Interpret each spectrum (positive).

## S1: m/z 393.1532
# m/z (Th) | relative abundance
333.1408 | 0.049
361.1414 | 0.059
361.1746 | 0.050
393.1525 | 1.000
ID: Best ion formula, uncertain: C20H25O8+. This scan alone may not settle the call. RT = 300 s

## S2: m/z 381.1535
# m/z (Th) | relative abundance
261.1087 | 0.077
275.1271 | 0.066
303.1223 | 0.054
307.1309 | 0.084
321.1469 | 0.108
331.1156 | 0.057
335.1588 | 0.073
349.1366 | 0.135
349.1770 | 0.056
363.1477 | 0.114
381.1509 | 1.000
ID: The ion is C19H25O8+. This scan alone may not settle the call. RT = 309 s

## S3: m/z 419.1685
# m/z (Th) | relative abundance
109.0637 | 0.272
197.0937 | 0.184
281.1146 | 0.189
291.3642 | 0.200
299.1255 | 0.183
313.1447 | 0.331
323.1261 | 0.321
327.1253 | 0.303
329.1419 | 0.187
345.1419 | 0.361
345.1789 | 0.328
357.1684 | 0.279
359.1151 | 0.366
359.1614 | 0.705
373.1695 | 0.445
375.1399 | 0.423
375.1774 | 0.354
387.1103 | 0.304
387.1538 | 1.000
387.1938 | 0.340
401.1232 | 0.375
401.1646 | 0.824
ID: Neutral losses: CO2 to 375.1774. RT = 314 s

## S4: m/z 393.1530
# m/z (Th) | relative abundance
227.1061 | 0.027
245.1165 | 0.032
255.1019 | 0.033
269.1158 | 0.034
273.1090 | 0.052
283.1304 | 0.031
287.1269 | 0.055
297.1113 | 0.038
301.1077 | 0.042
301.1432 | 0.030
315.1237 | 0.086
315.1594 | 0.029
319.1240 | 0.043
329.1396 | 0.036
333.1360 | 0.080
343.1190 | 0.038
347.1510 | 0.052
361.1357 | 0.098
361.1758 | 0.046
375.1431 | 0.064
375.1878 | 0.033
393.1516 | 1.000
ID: The ion is C20H25O8+. This scan alone may not settle the call. RT = 316 s

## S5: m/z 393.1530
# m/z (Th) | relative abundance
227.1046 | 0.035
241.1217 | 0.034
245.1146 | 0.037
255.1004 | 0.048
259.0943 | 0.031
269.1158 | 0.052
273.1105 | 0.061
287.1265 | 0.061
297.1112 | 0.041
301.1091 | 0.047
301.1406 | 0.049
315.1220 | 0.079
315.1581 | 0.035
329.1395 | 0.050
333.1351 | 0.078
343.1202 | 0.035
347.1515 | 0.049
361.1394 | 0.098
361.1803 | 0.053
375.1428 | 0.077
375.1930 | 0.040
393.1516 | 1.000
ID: Likely formula C20H24O8 ([M+H]+, ion C20H25O8+). RT = 317 s

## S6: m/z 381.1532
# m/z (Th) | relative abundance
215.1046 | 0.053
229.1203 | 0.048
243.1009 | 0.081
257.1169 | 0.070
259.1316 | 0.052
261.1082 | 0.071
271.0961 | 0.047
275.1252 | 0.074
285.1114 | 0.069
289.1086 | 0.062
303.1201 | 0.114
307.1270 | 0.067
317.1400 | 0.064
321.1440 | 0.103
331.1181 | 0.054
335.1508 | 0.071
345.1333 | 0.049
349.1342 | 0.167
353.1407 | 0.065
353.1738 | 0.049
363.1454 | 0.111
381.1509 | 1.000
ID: Likely formula C19H24O8 ([M+H]+, ion C19H25O8+). RT = 318 s

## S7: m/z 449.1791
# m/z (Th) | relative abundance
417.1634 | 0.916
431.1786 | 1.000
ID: Best ion formula, uncertain: C23H29O9+. This scan alone may not settle the call. RT = 319 s

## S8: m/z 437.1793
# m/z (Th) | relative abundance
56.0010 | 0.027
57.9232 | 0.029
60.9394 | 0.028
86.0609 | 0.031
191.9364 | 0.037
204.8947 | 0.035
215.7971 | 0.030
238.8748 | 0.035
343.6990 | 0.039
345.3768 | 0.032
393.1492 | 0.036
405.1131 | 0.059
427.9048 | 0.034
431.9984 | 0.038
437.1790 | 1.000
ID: The ion is C22H29O9+. This scan alone may not settle the call. RT = 319 s

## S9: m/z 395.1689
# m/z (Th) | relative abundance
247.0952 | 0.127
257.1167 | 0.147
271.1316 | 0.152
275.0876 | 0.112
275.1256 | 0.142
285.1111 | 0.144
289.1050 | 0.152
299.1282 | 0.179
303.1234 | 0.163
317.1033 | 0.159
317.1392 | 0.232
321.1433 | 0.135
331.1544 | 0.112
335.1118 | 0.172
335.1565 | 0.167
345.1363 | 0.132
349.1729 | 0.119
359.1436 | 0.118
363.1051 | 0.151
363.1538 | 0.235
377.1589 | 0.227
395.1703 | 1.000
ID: The ion is C20H27O8+. This scan alone may not settle the call. RT = 323 s

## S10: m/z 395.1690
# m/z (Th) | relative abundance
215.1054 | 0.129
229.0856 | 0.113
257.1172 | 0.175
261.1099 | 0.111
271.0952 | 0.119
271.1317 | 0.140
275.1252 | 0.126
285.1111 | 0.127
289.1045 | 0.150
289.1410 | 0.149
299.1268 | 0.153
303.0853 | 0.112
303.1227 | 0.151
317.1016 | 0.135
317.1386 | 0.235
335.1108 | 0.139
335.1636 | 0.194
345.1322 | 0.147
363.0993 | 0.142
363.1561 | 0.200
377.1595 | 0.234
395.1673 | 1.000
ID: Likely formula C20H26O8 ([M+H]+, ion C20H27O8+). RT = 324 s.
Peak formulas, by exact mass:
- 215.1054 C14H15O2+
- 229.0856 C14H13O3+
- 257.1172 C16H17O3+
- 261.1099 C15H17O4+
- 271.1317 C17H19O3+
- 285.1111 C17H17O4+
- 299.1268 C18H19O4+
- 303.1227 C17H19O5+
- 317.1016 C17H17O6+
- 335.1108 C17H19O7+
- 345.1322 C19H21O6+
- 377.1595 C20H25O7+
- 395.1673 precursor

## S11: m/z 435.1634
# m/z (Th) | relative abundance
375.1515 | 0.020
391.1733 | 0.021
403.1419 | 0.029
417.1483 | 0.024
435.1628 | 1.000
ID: Best ion formula, uncertain: C22H27O9+. This scan alone may not settle the call. RT = 326 s

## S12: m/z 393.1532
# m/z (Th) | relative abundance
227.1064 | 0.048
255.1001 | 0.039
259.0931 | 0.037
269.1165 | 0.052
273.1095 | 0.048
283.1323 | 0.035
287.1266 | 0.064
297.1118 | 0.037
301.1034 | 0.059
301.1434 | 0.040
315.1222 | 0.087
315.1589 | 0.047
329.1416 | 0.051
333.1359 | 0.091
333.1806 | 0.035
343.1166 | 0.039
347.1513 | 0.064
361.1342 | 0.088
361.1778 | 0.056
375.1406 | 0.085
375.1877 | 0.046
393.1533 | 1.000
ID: Likely formula C20H24O8 ([M+H]+, ion C20H25O8+). RT = 328 s.
Peak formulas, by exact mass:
- 227.1064 C15H15O2+
- 255.1001 C16H15O3+
- 269.1165 C17H17O3+
- 283.1323 C18H19O3+
- 287.1266 C17H19O4+
- 297.1118 C18H17O4+
- 301.1434 C18H21O4+
- 315.1222 C18H19O5+
- 315.1589 C19H23O4+
- 343.1166 C19H19O6+
- 393.1533 precursor

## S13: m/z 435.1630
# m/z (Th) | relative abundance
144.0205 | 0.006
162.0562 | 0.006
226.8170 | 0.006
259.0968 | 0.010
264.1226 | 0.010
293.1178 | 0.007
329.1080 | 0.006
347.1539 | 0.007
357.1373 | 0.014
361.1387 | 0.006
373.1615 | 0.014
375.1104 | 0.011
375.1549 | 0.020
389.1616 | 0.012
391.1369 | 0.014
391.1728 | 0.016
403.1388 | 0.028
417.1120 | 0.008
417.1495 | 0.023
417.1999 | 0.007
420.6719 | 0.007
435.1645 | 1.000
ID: Best ion formula, uncertain: C22H27O9+. This scan alone may not settle the call. RT = 328 s

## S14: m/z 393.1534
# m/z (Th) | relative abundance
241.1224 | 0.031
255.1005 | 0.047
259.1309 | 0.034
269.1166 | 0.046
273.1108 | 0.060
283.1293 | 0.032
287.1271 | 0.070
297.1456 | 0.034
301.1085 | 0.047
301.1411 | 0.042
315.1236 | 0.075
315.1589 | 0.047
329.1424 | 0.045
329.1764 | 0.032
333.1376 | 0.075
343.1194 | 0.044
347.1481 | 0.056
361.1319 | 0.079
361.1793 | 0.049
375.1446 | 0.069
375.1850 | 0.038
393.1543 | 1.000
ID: The ion is C20H25O8+. This scan alone may not settle the call. RT = 331 s

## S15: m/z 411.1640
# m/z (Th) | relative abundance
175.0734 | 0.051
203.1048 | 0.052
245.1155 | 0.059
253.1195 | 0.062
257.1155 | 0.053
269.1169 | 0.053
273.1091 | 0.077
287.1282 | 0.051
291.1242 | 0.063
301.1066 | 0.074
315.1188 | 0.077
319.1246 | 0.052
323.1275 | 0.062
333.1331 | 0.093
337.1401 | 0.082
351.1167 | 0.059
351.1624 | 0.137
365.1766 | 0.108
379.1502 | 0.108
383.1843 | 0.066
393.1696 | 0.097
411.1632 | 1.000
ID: The ion is C20H27O9+. This scan alone may not settle the call. RT = 333 s

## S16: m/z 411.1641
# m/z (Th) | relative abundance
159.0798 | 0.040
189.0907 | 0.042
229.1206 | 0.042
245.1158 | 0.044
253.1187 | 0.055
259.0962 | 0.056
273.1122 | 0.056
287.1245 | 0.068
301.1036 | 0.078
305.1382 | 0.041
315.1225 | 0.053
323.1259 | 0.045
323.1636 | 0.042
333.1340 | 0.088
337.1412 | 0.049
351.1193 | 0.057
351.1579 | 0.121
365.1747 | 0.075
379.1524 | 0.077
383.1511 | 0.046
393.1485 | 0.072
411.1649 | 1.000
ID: Best ion formula, uncertain: C20H27O9+. RT = 336 s

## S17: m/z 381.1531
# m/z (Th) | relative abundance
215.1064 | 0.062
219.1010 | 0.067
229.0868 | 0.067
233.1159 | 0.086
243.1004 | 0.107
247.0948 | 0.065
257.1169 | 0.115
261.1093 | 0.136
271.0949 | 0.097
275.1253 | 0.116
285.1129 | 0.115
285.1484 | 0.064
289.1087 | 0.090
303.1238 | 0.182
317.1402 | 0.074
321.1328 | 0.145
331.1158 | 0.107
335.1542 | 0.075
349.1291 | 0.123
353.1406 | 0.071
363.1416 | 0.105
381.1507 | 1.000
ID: Likely formula C19H24O8 ([M+H]+, ion C19H25O8+). RT = 339 s

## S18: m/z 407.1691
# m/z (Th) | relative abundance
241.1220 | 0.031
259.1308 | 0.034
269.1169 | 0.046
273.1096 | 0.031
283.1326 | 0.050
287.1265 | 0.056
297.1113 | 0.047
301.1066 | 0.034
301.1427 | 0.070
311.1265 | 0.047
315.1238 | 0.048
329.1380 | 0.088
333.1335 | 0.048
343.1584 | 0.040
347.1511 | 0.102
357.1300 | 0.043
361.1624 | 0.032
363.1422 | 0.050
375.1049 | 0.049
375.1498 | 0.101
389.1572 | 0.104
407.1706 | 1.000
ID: Likely formula C21H26O8 ([M+H]+, ion C21H27O8+). RT = 345 s.
Peak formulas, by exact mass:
- 241.1220 C16H17O2+
- 259.1308 C16H19O3+
- 269.1169 C17H17O3+
- 283.1326 C18H19O3+
- 287.1265 C17H19O4+
- 297.1113 C18H17O4+
- 301.1066 C17H17O5+
- 301.1427 C18H21O4+
- 311.1265 C19H19O4+
- 329.1380 C19H21O5+
- 361.1624 C20H25O6+
- 363.1422 C19H23O7+
- 389.1572 C21H25O7+
- 407.1706 precursor

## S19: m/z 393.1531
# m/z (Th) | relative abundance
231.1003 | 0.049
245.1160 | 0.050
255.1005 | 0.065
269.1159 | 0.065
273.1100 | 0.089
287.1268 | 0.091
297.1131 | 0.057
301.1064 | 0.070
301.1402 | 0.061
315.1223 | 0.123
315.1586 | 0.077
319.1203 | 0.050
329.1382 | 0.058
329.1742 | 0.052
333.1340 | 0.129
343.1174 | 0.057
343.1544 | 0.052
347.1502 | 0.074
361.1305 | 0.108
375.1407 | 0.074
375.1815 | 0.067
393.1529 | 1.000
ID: Likely formula C20H24O8 ([M+H]+, ion C20H25O8+). RT = 350 s.
Peak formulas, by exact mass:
- 231.1003 C14H15O3+
- 245.1160 C15H17O3+
- 255.1005 C16H15O3+
- 269.1159 C17H17O3+
- 273.1100 C16H17O4+
- 287.1268 C17H19O4+
- 301.1064 C17H17O5+
- 315.1223 C18H19O5+
- 315.1586 C19H23O4+
- 329.1382 C19H21O5+
- 343.1174 C19H19O6+
- 375.1407 C20H23O7+
- 393.1529 precursor

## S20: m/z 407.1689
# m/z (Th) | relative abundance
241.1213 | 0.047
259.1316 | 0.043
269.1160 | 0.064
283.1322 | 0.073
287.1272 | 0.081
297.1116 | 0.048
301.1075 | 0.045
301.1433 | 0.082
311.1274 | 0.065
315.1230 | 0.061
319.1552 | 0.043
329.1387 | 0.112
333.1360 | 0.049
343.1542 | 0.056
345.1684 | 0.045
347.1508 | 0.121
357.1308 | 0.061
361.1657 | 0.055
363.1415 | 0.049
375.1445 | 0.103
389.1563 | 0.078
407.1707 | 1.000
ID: Likely formula C21H26O8 ([M+H]+, ion C21H27O8+). RT = 355 s.
Peak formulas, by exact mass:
- 241.1213 C16H17O2+
- 259.1316 C16H19O3+
- 269.1160 C17H17O3+
- 283.1322 C18H19O3+
- 287.1272 C17H19O4+
- 297.1116 C18H17O4+
- 301.1433 C18H21O4+
- 311.1274 C19H19O4+
- 345.1684 C20H25O5+
- 357.1308 C20H21O6+
- 363.1415 C19H23O7+
- 389.1563 C21H25O7+
- 407.1707 precursor

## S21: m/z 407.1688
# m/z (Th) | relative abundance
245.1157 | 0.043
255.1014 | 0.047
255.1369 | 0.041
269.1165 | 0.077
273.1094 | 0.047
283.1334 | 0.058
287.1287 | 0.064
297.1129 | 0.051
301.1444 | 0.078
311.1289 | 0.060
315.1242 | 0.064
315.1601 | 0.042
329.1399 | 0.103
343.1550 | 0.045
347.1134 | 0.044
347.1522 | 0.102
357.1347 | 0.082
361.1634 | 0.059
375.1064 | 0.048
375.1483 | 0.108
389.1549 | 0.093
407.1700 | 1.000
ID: The ion is C21H27O8+. This scan alone may not settle the call. RT = 358 s

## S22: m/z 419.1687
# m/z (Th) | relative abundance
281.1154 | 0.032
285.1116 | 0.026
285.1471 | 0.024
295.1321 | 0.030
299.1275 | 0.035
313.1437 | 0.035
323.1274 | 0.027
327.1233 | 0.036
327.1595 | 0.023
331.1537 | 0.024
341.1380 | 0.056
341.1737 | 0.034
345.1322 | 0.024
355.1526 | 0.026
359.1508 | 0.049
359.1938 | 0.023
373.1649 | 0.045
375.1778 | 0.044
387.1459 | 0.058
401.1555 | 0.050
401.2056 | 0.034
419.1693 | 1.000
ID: Best ion formula, uncertain: C22H27O8+. RT = 360 s.
Peak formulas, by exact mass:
- 281.1154 C18H17O3+
- 285.1116 C17H17O4+
- 285.1471 C18H21O3+
- 295.1321 C19H19O3+
- 299.1275 C18H19O4+
- 323.1274 C20H19O4+
- 331.1537 C19H23O5+
- 341.1380 C20H21O5+
- 341.1737 C21H25O4+
- 345.1322 C19H21O6+
- 355.1526 C21H23O5+
- 375.1778 C21H27O6+
- 419.1693 precursor

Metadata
Source given for the study: environmental samples
Mass spectrometer: Q Exactive
Study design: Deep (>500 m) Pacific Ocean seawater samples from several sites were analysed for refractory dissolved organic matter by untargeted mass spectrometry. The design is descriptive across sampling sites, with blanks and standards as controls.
Material: deep seawater dissolved organic matter
Setting: Eastern Tropical North Pacific, deep water (>500 m)
Data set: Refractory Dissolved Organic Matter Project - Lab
